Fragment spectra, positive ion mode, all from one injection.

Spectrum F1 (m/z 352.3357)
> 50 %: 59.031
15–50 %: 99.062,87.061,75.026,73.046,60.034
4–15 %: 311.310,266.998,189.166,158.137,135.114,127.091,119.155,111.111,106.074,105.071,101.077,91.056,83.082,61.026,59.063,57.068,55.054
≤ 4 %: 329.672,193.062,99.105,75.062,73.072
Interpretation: By mass alone: 57.068 C4H9+, 55.054 C4H7+. Observed at 9.1 min.

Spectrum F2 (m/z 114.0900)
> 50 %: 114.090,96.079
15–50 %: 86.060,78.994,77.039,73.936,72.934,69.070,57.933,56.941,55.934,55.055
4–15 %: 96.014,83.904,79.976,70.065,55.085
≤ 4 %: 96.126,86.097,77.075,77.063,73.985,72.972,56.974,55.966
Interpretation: Likely formula C6H11NO ([M+H]+, ion C6H12NO+). Observed at 9.3 min.

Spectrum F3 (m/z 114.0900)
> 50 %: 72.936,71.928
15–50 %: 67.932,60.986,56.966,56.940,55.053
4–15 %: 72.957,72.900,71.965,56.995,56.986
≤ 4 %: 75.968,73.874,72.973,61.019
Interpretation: Composition C6H12NO+; not identified further. This scan alone may not settle the call. Some main peaks are unassigned, so the spectrum may be mixed. Observed at 9.2 min.

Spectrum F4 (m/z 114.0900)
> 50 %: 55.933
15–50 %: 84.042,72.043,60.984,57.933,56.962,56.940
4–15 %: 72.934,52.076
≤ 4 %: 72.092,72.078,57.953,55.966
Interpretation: Reads as inorganic or metal-containing ion. Observed at 9.3 min.

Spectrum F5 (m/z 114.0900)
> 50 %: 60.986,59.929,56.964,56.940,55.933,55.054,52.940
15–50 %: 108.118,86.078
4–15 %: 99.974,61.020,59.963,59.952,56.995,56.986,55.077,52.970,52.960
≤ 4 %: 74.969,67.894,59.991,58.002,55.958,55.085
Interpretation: Composition C6H12NO+; not identified further. This scan alone may not settle the call. Some main peaks are unassigned, so the spectrum may be mixed. Observed at 9.1 min.

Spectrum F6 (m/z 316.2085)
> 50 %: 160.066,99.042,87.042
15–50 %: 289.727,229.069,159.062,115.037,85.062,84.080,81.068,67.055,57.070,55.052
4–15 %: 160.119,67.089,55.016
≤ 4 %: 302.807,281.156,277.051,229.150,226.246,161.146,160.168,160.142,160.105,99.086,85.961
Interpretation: Composition C16H30NO5+; not identified further. This scan alone may not settle the call. Some main peaks are unassigned, so the spectrum may be mixed. Observed at 9.1 min.

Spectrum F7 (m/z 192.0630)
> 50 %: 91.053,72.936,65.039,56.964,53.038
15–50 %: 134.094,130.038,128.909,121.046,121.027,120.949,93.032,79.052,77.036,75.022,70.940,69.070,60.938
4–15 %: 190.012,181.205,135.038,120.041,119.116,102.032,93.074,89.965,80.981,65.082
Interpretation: Best ion formula, uncertain: C10H10NO3+. This scan alone may not settle the call. Some main peaks are unassigned, so the spectrum may be mixed. Observed at 9.3 min.

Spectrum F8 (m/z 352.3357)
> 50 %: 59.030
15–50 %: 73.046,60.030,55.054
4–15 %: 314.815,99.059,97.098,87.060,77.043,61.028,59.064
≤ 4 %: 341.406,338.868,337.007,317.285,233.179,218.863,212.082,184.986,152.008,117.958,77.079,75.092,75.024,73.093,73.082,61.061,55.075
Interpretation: By mass alone: 61.028 C2H5O2+, 55.054 C4H7+. Observed at 9.3 min.

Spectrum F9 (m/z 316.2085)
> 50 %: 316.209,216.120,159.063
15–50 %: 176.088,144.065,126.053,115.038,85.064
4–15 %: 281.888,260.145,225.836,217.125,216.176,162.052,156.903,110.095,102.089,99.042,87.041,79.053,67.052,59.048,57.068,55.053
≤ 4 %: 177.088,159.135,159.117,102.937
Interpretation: Tentatively COC(=O)CCC(=O)OCCN1C(C)(C)CC(O)CC1(C)C (C16H29NO5, [M+H]+). Observed at 8.9 min.
Structure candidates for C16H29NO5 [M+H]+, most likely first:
COC(=O)CCC(=O)OCCN1C(C)(C)CC(O)CC1(C)C (60%)
C=C(CC(=O)OC)OOCCN1C(C)(C)CC(O)CC1(C)C (6%)
COC(=O)CCC(=O)OCCN1C(C)(C)CCC(O)C1(C)C (3%)
other (31%)
Peak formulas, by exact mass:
m/z 55.053 C4H7+
m/z 59.048 C3H7O+
m/z 79.053 C6H7+
m/z 85.064 C5H9O+
m/z 110.095 C7H12N+
m/z 115.038 C5H7O3+
m/z 126.053 C6H8NO2+
m/z 144.065 C6H10NO3+
m/z 159.063 C7H11O4+
m/z 216.120 C10H18NO4+
m/z 316.209 C16H30NO5+ (precursor)

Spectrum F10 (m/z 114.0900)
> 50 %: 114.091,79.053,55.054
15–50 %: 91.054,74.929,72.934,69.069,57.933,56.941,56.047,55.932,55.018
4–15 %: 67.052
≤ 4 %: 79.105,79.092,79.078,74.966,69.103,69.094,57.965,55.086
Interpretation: Composition C6H12NO+; not identified further. Observed at 9.1 min.

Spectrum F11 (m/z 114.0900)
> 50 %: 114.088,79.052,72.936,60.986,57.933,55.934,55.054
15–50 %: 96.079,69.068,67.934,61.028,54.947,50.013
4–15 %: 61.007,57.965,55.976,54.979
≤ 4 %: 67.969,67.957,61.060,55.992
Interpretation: Losses from the precursor: H2O to 96.079, H2O + NH3 to 79.052, CH3NO to 69.068. By mass alone: 96.079 C6H10N+, 55.054 C4H7+. Observed at 9.0 min.

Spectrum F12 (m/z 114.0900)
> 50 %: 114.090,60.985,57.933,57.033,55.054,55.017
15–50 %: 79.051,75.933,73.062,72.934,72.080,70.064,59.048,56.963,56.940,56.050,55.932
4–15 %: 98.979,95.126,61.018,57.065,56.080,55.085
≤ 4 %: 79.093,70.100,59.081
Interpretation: Likely formula C6H11NO ([M+H]+, ion C6H12NO+). Observed at 9.2 min.

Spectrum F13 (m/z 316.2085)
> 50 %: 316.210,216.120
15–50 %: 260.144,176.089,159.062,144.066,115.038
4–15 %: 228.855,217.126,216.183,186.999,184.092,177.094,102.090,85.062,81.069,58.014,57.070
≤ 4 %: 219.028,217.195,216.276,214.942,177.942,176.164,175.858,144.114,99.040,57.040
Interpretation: Likely formula C16H29NO5 ([M+H]+, ion C16H30NO5+). This scan alone may not settle the call. Observed at 9.1 min.
Structure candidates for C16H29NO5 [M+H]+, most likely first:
COC(=O)CCC(=O)OCCN1C(C)(C)CC(O)CC1(C)C (39%)
C=C(CC(=O)OC)OOCCN1C(C)(C)CC(O)CC1(C)C (12%)
COC(=O)CCC(=O)OCCN1C(C)(C)CCC(O)C1(C)C (5%)
other (44%)
Peak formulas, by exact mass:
m/z 57.070 C4H9+
m/z 81.069 C6H9+
m/z 102.090 C5H12NO+
m/z 115.038 C5H7O3+
m/z 216.120 C10H18NO4+
m/z 316.210 C16H30NO5+ (precursor)

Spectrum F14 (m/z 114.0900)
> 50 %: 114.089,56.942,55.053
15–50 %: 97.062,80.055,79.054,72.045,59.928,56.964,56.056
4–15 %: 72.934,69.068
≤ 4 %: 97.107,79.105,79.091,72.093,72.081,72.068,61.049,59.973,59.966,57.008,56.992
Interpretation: Best ion formula, uncertain: C6H12NO+. Observed at 8.9 min.

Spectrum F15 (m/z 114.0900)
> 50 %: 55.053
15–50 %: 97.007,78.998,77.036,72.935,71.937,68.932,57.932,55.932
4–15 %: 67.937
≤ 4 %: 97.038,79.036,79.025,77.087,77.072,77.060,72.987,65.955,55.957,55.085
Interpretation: Best ion formula, uncertain: C6H12NO+. This scan alone may not settle the call. Some main peaks are unassigned, so the spectrum may be mixed. Observed at 9.0 min.

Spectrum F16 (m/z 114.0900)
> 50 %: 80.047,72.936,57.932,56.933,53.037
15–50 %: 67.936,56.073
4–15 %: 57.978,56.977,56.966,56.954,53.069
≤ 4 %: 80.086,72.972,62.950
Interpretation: Best ion formula, uncertain: C6H12NO+. This scan alone may not settle the call. Some main peaks are unassigned, so the spectrum may be mixed. Observed at 9.0 min.

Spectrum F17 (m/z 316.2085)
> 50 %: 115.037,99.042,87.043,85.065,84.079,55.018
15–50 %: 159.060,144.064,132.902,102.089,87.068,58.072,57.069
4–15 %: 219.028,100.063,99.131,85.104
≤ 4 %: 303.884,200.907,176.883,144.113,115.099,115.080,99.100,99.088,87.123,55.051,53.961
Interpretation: Likely formula C16H29NO5 ([M+H]+, ion C16H30NO5+). This scan alone may not settle the call. Observed at 9.2 min.
Structure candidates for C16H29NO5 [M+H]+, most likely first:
COC(=O)CCC(=O)OCCN1C(C)(C)CC(O)CC1(C)C (41%)
C=C(CC(=O)OC)OOCCN1C(C)(C)CC(O)CC1(C)C (4%)
other (55%)
Peak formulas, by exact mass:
m/z 55.018 C3H3O+
m/z 57.069 C4H9+
m/z 85.065 C5H9O+
m/z 87.043 C4H7O2+
m/z 99.042 C5H7O2+
m/z 144.064 C6H10NO3+

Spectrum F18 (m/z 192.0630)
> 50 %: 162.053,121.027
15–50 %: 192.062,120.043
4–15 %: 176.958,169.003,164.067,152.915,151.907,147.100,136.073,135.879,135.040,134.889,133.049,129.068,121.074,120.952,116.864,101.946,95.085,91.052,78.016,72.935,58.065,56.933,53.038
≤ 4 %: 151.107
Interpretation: Best ion formula, uncertain: C10H10NO3+. This scan alone may not settle the call. Observed at 9.2 min.
Peak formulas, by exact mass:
m/z 53.038 C4H5+
m/z 120.043 C7H6NO+ (loss of C3H4O2)
m/z 121.027 C7H5O2+ (loss of C3H5NO)
m/z 162.053 C9H8NO2+ (loss of CH2O)

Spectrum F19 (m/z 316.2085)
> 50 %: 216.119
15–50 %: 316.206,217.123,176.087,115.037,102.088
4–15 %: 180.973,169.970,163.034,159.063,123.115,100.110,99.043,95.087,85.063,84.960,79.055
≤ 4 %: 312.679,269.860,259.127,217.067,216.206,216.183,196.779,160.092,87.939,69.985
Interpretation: Best ion formula, uncertain: C16H30NO5+. This scan alone may not settle the call. Some main peaks are unassigned, so the spectrum may be mixed. Observed at 9.2 min.

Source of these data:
MS platform: 6520 Quadrupole Time-of-Flight LC/MS
Run type: blank
Title: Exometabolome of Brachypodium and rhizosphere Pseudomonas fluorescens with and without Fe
